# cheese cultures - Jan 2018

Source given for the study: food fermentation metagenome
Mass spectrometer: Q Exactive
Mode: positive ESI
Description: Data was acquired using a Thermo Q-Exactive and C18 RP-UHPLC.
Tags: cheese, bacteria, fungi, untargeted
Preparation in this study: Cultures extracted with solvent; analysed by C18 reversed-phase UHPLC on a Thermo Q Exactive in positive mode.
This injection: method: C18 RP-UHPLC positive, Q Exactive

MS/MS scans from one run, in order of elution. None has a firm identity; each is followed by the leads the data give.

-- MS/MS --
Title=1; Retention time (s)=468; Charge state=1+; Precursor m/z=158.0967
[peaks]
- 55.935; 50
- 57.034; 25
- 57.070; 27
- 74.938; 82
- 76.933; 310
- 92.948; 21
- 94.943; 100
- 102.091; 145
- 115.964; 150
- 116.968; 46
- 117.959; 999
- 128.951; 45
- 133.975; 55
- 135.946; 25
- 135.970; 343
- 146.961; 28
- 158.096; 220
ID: Reads as inorganic or metal-containing ion. (p = 0.80)

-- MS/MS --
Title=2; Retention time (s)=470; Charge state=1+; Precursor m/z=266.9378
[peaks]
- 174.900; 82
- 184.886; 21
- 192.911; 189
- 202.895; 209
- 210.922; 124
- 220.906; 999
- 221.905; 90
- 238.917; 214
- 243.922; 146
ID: Reads as inorganic or metal-containing ion. (p = 0.80)

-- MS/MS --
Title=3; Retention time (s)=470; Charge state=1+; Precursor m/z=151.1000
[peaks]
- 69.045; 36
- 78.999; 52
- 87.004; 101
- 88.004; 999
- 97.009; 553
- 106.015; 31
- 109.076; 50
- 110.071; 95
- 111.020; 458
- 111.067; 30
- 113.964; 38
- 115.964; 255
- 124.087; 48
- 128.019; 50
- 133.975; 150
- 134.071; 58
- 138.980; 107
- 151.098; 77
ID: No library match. No formula scored well.

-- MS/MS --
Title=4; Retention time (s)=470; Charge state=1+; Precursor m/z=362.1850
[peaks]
- 107.140; 42
- 340.957; 32
- 347.161; 999 C21H21N3O2+•
- 348.163; 116
- 362.186; 649 precursor
ID: Tentative composition C22H24N3O2+. This scan alone may not settle the call. (p = 0.79)

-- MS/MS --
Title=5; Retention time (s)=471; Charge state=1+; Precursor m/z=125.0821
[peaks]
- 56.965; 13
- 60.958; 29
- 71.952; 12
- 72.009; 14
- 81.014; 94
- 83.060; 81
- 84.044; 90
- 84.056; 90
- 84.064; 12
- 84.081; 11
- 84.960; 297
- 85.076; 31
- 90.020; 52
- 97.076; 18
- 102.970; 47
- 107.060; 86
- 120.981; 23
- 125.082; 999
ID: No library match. No formula scored well.

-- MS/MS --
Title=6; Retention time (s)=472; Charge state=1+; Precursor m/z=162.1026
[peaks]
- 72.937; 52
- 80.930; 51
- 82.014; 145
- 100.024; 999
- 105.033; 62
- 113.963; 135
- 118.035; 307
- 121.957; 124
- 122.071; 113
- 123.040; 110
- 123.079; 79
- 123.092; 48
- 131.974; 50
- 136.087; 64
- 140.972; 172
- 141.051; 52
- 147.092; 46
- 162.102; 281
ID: Tentative composition C9H12N3+. This spectrum alone may not be enough to confirm it. Some main peaks are unassigned, so the spectrum may be mixed.

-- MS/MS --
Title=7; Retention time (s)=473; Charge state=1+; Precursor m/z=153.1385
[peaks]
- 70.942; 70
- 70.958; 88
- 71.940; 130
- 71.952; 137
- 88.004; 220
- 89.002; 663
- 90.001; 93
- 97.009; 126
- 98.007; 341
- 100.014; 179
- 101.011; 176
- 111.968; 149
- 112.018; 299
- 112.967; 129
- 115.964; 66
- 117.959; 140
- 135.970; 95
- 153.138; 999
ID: Tentative composition C9H17N2+. This ion alone may not settle the call. Some main peaks are unassigned, so the spectrum may be mixed.

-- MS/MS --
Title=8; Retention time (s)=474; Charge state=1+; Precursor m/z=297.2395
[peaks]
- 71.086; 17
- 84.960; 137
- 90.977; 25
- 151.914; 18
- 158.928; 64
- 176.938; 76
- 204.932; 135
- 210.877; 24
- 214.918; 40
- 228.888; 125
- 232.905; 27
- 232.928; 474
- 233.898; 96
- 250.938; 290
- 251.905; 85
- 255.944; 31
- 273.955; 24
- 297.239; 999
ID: Reads as inorganic or metal-containing ion. (p = 0.80)

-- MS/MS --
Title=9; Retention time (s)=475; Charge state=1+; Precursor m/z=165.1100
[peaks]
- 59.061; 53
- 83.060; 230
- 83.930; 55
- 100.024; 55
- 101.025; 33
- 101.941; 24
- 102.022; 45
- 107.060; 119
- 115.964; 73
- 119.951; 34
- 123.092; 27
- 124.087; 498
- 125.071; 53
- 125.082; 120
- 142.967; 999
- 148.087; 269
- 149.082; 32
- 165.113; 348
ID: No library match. No formula scored well.

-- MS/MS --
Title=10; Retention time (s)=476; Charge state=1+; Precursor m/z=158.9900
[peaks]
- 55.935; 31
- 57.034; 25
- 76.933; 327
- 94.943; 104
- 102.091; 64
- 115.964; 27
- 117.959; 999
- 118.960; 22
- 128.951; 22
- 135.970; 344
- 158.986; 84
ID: Reads as inorganic or metal-containing ion. (p = 0.80)

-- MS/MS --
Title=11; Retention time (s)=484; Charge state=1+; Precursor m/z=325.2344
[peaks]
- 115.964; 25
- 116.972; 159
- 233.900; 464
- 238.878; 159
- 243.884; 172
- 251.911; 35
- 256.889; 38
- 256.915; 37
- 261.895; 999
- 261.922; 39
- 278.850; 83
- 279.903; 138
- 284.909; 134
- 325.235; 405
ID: Tentative composition C17H34NaO4+. This ion alone may not settle the call. Some main peaks are unassigned, so the spectrum may be mixed.

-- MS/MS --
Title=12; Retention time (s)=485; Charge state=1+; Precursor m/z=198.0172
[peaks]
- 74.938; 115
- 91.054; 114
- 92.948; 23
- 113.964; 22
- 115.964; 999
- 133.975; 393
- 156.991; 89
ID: Reads as inorganic or metal-containing ion. (p = 0.80)

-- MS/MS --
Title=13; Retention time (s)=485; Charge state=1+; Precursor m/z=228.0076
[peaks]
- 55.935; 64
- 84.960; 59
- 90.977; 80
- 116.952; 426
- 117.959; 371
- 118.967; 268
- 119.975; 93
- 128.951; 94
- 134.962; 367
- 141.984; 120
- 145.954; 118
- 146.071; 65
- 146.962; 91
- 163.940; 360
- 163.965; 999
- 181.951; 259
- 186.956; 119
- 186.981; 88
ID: Reads as inorganic or metal-containing ion. (p = 0.80)

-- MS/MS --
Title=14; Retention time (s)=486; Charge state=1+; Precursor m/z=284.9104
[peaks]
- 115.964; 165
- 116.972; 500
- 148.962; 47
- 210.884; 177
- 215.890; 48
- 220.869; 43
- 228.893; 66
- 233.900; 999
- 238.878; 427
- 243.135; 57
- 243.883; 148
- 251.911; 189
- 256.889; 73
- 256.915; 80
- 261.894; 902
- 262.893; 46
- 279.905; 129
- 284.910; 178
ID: Reads as inorganic or metal-containing ion. (p = 0.80)

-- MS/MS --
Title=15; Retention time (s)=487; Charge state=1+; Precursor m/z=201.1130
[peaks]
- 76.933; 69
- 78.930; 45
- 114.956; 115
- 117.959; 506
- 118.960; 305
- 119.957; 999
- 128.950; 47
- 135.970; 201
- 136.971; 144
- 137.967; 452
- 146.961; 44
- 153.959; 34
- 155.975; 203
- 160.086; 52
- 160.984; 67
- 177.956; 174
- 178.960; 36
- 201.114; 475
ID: Reads as inorganic or metal-containing ion. (p = 0.80)

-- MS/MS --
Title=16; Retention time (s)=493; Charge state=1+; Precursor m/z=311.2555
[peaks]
- 57.070; 102 C4H9+
- 69.973; 41
- 71.086; 55 C5H11+
- 73.029; 77 C3H5O2+
- 83.086; 77 C6H11+
- 289.333; 48
- 296.138; 49
- 311.255; 999 precursor
ID: Tentatively 2-(2-tridecoxyethoxy)ethanol, CCCCCCCCCCCCCOCCOCCO or a related isomer (C17H36O3, [M+Na]+). This scan alone may not settle the call. (p = 0.65).
Candidates for C17H36O3 [M+Na]+, with the chance of each: 2-(2-tridecoxyethoxy)ethanol, CCCCCCCCCCCCCOCCOCCO 65% | something else 35%

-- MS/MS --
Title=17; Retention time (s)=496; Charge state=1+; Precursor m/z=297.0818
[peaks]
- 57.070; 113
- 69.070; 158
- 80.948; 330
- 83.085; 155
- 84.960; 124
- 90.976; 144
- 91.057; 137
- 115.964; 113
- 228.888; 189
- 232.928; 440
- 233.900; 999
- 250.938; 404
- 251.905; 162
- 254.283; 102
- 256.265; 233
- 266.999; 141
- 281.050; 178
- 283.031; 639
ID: Reads as metal adduct ion. This scan alone may not settle the call. (p = 0.71)

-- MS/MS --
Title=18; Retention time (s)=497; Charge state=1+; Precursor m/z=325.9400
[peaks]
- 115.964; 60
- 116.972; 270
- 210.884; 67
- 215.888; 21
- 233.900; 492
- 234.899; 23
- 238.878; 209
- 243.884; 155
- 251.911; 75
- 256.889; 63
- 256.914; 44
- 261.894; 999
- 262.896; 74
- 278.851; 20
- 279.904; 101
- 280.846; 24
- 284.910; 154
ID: Reads as inorganic or metal-containing ion. (p = 0.80)

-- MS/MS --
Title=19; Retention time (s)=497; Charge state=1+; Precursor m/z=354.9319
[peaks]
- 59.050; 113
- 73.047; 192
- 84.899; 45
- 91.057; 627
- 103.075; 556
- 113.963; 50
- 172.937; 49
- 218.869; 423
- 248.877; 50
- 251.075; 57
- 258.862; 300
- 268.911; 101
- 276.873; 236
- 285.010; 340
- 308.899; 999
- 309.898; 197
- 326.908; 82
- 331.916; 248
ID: Reads as inorganic or metal-containing ion. This scan alone may not settle the call. (p = 0.78)

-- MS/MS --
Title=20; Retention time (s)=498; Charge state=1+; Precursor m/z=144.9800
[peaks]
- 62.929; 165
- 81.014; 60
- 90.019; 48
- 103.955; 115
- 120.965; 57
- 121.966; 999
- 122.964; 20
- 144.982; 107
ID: Reads as inorganic or metal-containing ion. This scan alone may not settle the call. (p = 0.78)

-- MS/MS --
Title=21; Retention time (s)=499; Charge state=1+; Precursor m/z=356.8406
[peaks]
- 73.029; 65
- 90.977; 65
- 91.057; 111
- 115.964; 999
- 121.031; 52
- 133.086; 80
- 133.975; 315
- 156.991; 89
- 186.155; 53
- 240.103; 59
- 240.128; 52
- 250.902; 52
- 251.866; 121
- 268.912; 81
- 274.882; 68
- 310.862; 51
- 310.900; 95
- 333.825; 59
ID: Reads as inorganic or metal-containing ion. (p = 0.80)

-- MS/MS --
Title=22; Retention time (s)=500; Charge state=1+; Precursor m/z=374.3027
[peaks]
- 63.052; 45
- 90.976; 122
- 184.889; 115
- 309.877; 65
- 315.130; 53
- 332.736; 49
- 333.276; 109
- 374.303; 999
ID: Composition C22H41NNaO2+; not identified further. This ion alone may not settle the call.

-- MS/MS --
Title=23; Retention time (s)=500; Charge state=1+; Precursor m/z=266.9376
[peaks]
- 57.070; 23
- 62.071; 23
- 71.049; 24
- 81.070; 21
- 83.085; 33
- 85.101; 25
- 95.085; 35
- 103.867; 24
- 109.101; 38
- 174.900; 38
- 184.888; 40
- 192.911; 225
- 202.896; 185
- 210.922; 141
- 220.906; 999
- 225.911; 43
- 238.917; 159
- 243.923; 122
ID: Reads as inorganic or metal-containing ion. (p = 0.80)

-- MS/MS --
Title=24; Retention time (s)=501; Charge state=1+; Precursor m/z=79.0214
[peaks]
- 52.019; 27
- 61.011; 276 C2H5S+ (loss of H2O)
- 62.019; 61
- 62.990; 31 CH3OS+ (loss of CH4)
- 63.998; 691
- 79.021; 999 precursor
ID: Tentative composition C2H7OS+. (p = 0.90).
Candidates for C2H6OS [M+H]+, with the chance of each: Dimethyl sulfoxide, C[S+](C)[O-] 41% | 2-Mercaptoethanol, OCCS 4% | something else 55%

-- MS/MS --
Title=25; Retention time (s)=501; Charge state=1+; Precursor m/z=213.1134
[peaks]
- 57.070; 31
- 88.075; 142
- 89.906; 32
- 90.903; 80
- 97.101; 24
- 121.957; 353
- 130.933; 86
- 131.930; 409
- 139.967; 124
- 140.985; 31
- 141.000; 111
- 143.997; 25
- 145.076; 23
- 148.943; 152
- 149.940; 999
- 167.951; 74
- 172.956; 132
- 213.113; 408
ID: Reads as inorganic or metal-containing ion. (p = 0.80)
